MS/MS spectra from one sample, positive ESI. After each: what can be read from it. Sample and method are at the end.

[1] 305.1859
303.174 | 150; 297.102 | 47; 288.116 | 49; 262.917 | 55;
261.113 | 46; 243.138 | 61 <C16H19O2+ (loss of CH6N2O)>; 223.142 | 44; 223.061 | 61;
201.162 | 73; 186.065 | 70; 181.102 | 107; 180.101 | 999 <C10H14NO2+ (loss of C7H11NO)>;
180.023 | 78; 179.033 | 55; 150.097 | 47; 149.064 | 78;
139.073 | 44; 138.067 | 43; 138.045 | 49; 126.090 | 50;
120.078 | 67; 89.020 | 44
Call: Likely formula C17H24N2O3 ([M+H]+, ion C17H25N2O3+). Confidence 0.84. Elutes at 4.1 min.

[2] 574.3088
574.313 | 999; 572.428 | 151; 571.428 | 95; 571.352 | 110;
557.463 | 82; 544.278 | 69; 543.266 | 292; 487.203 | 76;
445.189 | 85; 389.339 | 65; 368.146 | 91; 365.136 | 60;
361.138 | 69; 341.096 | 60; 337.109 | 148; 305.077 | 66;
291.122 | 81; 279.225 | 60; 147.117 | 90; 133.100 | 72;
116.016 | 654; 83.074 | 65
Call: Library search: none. No formula scored well. Neutral losses: CH5N to 543.266. By mass alone: 147.117 C11H15+, 133.100 C10H13+. Elutes at 8.1 min.

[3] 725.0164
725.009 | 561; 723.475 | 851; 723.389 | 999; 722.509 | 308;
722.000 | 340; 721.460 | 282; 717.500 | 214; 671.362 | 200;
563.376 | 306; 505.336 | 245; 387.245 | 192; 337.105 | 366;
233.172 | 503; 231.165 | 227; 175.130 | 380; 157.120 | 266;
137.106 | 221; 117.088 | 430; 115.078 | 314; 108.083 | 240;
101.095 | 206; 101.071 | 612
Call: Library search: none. No formula scored well. By mass alone: 101.071 C4H9N2O+. Elutes at 8.3 min.

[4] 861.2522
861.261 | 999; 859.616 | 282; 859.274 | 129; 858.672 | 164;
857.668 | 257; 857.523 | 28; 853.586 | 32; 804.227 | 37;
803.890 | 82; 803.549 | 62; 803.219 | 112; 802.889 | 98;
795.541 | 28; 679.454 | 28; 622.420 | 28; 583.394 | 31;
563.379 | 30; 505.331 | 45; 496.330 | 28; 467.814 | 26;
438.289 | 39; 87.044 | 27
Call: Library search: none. No formula scored well. By mass alone: 87.044 C4H7O2+. Elutes at 10.6 min.

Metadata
Organism: Homo sapiens
Instrument: maXis
Preparation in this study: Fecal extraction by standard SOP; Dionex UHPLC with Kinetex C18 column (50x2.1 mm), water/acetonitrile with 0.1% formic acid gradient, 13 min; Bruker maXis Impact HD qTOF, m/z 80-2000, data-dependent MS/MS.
Sample: material: feces
Project: Danone fermentation study
MassIVE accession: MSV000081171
